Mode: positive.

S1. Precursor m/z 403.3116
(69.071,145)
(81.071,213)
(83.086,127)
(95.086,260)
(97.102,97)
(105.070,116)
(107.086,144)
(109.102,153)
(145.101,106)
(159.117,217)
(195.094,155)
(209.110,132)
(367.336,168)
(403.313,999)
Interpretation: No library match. Formula candidates: C28H39N2+, score 0.43. Losses from the precursor: HCl to 367.336. By mass alone: 159.117 C12H15+, 109.102 C8H13+, 107.086 C8H11+, 105.070 C8H9+, 97.102 C7H13+, 95.086 C7H11+, 83.086 C6H11+, 81.071 C6H9+, 69.071 C5H9+. Observed at 16.4 min.

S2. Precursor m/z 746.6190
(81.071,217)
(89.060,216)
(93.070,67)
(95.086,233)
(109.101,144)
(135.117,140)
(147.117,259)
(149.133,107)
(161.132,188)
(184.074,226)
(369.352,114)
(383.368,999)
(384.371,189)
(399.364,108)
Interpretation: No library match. Formula candidates: C42H84NO9+, score 0.18. By mass alone: 149.133 C11H17+, 135.117 C10H15+, 109.101 C8H13+, 95.086 C7H11+, 93.070 C7H9+, 89.060 C4H9O2+, 81.071 C6H9+. Commonly read as 89.060 (polyethylene glycol unit), though other structures fit. Observed at 16.4 min.

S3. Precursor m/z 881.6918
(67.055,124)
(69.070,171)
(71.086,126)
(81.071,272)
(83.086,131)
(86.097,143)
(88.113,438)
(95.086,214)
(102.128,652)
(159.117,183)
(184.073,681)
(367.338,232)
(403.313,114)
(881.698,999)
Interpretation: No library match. No formula scored well. By mass alone: 159.117 C12H15+, 102.128 C6H16N+, 95.086 C7H11+, 88.113 C5H14N+, 86.097 C5H12N+, 83.086 C6H11+, 81.071 C6H9+, 71.086 C5H11+, 69.070 C5H9+, 67.055 C5H7+. Observed at 16.4 min.

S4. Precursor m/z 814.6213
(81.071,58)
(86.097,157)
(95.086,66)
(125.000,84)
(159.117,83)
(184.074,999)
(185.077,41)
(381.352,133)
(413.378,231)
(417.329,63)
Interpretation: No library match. No formula scored well. By mass alone: 95.086 C7H11+, 86.097 C5H12N+, 81.071 C6H9+. Observed at 16.4 min.

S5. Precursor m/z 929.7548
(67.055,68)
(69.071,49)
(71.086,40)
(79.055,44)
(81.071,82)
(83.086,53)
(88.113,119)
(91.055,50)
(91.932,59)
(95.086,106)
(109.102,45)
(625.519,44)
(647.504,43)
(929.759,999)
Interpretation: Ion formula C59H102NaO6+; adduct and structure open. Likely class: Glycerolipids. Observed at 16.4 min.
Fragment ions: m/z 67.055 C5H7+ | m/z 69.071 C5H9+ | m/z 71.086 C5H11+ | m/z 79.055 C6H7+ | m/z 81.071 C6H9+ | m/z 83.086 C6H11+ | m/z 91.055 C7H7+ | m/z 95.086 C7H11+ | m/z 109.102 C8H13+ | m/z 929.759 C59H102NaO6+ (precursor)

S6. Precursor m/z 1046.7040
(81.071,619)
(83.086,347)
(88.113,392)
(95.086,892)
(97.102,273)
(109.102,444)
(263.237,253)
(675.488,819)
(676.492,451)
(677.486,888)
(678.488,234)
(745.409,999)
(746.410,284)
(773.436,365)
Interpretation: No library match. No formula scored well. By mass alone: 109.102 C8H13+, 97.102 C7H13+, 95.086 C7H11+, 88.113 C5H14N+, 83.086 C6H11+, 81.071 C6H9+. Observed at 16.4 min.

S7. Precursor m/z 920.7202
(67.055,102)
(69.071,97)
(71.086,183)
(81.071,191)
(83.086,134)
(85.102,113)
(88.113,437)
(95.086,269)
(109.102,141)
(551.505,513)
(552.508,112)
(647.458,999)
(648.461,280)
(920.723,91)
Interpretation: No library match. No formula scored well. By mass alone: 109.102 C8H13+, 95.086 C7H11+, 88.113 C5H14N+, 85.102 C6H13+, 83.086 C6H11+, 81.071 C6H9+, 71.086 C5H11+, 69.071 C5H9+, 67.055 C5H7+. Observed at 16.4 min.

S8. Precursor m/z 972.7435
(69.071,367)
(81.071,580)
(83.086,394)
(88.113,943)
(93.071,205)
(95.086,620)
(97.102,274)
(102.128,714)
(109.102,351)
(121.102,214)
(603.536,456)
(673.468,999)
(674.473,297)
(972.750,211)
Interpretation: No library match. No formula scored well. By mass alone: 121.102 C9H13+, 109.102 C8H13+, 102.128 C6H16N+, 97.102 C7H13+, 95.086 C7H11+, 93.071 C7H9+, 88.113 C5H14N+, 83.086 C6H11+, 81.071 C6H9+, 69.071 C5H9+. Observed at 16.4 min.

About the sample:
Species: Homo sapiens
Acquired on: Q-Exactive
Study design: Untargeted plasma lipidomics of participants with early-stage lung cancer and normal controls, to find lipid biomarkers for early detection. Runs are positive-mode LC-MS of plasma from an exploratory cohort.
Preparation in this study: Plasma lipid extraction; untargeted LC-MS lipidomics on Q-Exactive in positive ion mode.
Material: plasma
Method: positive mode LC-MS, Q-Exactive
Clinical group: normal control
Dataset: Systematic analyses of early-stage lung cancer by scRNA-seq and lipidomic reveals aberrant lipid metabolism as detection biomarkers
